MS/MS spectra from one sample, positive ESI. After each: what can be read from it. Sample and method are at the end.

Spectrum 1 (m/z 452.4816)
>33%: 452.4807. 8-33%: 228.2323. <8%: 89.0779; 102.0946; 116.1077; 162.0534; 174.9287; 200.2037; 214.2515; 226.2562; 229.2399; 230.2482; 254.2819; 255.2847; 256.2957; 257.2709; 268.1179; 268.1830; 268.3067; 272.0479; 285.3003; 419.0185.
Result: Best ion formula, uncertain: C30H62NO+. RT 651 s.

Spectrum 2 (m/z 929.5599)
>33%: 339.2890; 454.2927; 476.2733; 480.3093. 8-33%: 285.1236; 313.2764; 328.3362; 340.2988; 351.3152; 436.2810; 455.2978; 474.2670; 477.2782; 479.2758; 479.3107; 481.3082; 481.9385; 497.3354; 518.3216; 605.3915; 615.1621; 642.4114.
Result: Best ion formula, uncertain: C42H88N2NaO14P2+. Another ion of the same compound would help confirm this. RT 405 s.

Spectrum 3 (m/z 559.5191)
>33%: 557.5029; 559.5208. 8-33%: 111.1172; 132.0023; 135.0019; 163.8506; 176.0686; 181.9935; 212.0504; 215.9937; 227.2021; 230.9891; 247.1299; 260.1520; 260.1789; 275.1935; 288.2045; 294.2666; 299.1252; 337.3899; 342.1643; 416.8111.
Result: Ion formula C34H68N2NaO2+; adduct and structure open. Another ion of the same compound would help confirm this. RT 676 s.

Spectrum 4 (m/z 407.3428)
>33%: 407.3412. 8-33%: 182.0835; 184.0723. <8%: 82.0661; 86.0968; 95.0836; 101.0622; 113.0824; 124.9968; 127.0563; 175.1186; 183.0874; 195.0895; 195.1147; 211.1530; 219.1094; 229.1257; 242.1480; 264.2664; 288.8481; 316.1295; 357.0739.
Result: Small ions: 86.0968 C5H12N+, 82.0661 C5H8N+. Formula: undetermined. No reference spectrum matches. RT 517 s.

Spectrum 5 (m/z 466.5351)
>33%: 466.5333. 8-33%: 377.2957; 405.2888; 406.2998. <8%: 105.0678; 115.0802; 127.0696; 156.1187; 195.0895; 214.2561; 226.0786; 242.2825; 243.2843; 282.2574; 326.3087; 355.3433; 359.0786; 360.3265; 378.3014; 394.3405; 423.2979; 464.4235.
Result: Best ion formula, uncertain: C32H68N+. This scan alone may not settle the call. RT 580 s.

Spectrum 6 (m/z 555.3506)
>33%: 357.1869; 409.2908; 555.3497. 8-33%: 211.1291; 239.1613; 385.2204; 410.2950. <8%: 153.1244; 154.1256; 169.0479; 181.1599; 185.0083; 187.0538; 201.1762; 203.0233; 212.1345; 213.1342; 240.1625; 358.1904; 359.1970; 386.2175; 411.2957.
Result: Tentatively CCCCCCCCCC(CC(=O)O)OC(=O)CC(CCCCCCC)OC1OC(C)C(O)C(O)C1O or a related isomer (C28H52O9, [M+Na]+). Likely class: Fatty Acyls. RT 486 s.
Candidates for C28H52O9 [M+Na]+, with the chance of each: CCCCCCCCCC(CC(=O)O)OC(=O)CC(CCCCCCC)OC1OC(C)C(O)C(O)C1O (40%); CCCCCCCCCC(CC(=O)OC(CCCCCCC)CC(=O)O)OC1OC(C)C(O)C(O)C1O (15%); other (45%)
Peak formulas, by exact mass: 555.3497: precursor; 409.2908: C22H42NaO5+ (loss of C6H10O4); 211.1291: C10H20NaO3+; 185.0083: C7H5O6+; 153.1244: C8H18NaO+

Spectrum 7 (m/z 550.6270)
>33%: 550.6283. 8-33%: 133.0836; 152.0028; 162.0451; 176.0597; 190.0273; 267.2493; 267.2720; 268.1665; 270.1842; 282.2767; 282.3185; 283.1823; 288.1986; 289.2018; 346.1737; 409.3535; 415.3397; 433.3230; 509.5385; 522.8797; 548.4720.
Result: Best ion formula, uncertain: C38H80N+. This scan alone may not settle the call. Much of the strong signal is not assigned to this ion. RT 646 s.

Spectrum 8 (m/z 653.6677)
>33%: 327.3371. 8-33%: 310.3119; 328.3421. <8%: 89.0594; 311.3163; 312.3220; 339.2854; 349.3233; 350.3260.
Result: Best ion formula, uncertain: C40H85N4O2+. RT 405 s.
Peak formulas, by exact mass: 327.3371: C20H43N2O+; 310.3119: C20H40NO+

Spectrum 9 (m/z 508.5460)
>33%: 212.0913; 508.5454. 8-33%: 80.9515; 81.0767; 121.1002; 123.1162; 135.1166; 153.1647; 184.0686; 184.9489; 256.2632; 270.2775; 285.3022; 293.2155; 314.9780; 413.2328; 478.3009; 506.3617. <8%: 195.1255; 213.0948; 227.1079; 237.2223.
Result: Best ion formula, uncertain: C34H70NO+. This scan alone may not settle the call. RT 507 s.

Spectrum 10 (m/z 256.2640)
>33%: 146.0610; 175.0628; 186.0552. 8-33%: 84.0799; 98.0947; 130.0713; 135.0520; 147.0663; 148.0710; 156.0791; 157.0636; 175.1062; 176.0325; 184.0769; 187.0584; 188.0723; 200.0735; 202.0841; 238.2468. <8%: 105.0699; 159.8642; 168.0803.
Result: Best ion formula, uncertain: C16H34NO+. The call may need more than this one scan. Much of the strong signal is not assigned to this ion. RT 561 s.

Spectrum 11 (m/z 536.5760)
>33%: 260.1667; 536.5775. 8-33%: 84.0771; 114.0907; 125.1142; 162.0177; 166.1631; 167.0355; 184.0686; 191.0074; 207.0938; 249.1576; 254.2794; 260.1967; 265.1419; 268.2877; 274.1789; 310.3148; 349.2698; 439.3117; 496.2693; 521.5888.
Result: Best ion formula, uncertain: C36H74NO+. This scan alone may not settle the call. RT 555 s.

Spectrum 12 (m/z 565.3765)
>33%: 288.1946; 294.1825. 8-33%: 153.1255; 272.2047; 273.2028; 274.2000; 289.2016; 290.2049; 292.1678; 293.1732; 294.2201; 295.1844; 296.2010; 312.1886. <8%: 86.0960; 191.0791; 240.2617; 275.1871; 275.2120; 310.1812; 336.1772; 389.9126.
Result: Best ion formula, uncertain: C36H50N2NaO2+. Another ion of the same compound would help confirm this. RT 378 s.
Peak formulas, by exact mass: 310.1812: C20H24NO2+; 296.2010: C20H26NO+; 275.2120: C17H27N2O+; 191.0791: C8H12N2NaO2+; 86.0960: C5H12N+

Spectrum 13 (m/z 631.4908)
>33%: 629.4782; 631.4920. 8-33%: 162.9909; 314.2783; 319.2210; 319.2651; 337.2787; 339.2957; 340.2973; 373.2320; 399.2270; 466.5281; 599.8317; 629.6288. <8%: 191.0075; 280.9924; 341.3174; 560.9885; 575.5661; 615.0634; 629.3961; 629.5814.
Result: Best ion formula, uncertain: C39H67O6+. This scan alone may not settle the call. RT 694 s.

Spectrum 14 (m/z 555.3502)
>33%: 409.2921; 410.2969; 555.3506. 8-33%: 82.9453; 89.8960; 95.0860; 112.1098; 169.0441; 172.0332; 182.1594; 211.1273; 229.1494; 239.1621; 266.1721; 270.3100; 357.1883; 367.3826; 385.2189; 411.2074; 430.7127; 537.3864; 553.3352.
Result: Ion formula C28H52NaO9+; adduct and structure open. This scan alone may not settle the call. RT 483 s.

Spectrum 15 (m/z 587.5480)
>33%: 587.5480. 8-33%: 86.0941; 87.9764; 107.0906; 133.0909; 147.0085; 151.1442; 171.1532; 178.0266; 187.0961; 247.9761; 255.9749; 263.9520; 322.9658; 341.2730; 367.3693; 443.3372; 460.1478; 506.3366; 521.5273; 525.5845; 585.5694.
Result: Best ion formula, uncertain: C36H72N2NaO2+. Another ion of the same compound would help confirm this. RT 655 s.

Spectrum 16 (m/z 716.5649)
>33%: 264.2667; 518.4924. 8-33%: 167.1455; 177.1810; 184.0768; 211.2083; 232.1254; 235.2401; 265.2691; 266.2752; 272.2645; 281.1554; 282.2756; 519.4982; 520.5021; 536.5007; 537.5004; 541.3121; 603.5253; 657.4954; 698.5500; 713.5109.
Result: Ion C40H78NO9+, likely [M+H]+ of C40H77NO9; structure open. Likely class: Sphingolipids. RT 639 s.
Peak formulas, by exact mass: 698.5500: C40H76NO8+ (loss of H2O); 657.4954: C37H69O9+ (loss of C3H9N); 537.5004: C38H65O+ (loss of C2H13NO8); 536.5007: C34H66NO3+ (loss of C6H12O6); 518.4924: C34H64NO2+ (loss of C6H14O7); 264.2667: C18H34N+; 235.2401: C17H31+

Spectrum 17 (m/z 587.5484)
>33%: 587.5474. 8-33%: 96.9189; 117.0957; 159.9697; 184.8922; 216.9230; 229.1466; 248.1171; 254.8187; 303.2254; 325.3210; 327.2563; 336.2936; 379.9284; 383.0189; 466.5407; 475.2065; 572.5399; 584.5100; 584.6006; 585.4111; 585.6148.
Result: Best ion formula, uncertain: C36H72N2NaO2+. Another ion of the same compound would help confirm this. Much of the strong signal is not assigned to this ion. RT 685 s.

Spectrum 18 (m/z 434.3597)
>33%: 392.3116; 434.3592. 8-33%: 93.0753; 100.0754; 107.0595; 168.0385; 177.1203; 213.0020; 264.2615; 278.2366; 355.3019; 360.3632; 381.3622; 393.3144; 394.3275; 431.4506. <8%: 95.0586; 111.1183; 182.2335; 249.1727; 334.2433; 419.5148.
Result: Best ion formula, uncertain: C27H48NO3+. This scan alone may not settle the call. RT 594 s.

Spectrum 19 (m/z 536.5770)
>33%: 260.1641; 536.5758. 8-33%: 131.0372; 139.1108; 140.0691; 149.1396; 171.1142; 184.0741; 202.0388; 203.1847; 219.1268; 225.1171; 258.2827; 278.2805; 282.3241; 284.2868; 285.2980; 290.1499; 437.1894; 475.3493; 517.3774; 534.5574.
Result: Best ion formula, uncertain: C36H74NO+. This scan alone may not settle the call. Much of the strong signal is not assigned to this ion. RT 552 s.

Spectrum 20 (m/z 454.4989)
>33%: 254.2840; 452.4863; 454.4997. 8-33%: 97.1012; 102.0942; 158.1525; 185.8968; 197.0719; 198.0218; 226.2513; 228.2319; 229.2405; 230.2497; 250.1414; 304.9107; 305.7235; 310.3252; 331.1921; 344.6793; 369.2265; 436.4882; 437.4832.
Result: Best ion formula, uncertain: C30H64NO+. This scan alone may not settle the call. RT 675 s.

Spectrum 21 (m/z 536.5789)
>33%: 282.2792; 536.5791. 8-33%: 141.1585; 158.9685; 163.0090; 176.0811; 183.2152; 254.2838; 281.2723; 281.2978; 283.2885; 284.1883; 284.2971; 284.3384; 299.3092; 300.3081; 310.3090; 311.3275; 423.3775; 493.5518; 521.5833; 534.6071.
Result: Best ion formula, uncertain: C36H74NO+. This scan alone may not settle the call. Much of the strong signal is not assigned to this ion. RT 667 s.

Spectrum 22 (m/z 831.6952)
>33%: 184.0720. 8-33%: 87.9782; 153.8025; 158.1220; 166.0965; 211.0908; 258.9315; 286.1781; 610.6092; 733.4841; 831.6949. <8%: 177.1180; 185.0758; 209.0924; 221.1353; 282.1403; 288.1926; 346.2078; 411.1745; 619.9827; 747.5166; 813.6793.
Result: Tentatively the lipid SM 42:0;O4 (C47H97N2O8P, [M+H-H2O]+). RT 626 s.
Peak formulas, by exact mass: 831.6949: precursor; 813.6793: C47H94N2O6P+ (loss of H2O); 610.6092: C39H80NO3+; 184.0720: C5H15NO4P+

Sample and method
Study organism: Homo sapiens
Instrument: maXis
Preparation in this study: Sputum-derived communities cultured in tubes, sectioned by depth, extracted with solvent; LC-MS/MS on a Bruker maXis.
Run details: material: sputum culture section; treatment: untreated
Title: 3D WinCF Tubes
Keywords: cystic fibrosis
Repository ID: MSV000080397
